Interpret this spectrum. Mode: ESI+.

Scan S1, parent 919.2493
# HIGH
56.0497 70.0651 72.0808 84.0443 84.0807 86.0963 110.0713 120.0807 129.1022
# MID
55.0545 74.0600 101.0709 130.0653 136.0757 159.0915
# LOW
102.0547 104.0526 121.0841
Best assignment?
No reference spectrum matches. No confident formula. Low-mass fragments fit 159.0915 C10H11N2+, 136.0757 C8H10NO+, 130.0653 C9H8N+, 110.0713 C5H8N3+, 102.0547 C4H8NO2+, 101.0709 C4H9N2O+, 86.0963 C5H12N+, 84.0807 C5H10N+, 84.0443 C4H6NO+, 74.0600 C3H8NO+, 72.0808 C4H10N+, 70.0651 C4H8N+, 56.0497 C3H6N+, 55.0545 C4H7+. Retention time: 5.4 min.

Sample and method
Source: Mus musculus
MS platform: Q Exactive
Study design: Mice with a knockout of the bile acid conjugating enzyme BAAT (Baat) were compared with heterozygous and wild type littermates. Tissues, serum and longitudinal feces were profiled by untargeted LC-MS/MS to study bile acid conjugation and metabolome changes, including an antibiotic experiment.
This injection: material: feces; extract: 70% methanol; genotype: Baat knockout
Data set: BAAT knockout mouse metabolome
Repository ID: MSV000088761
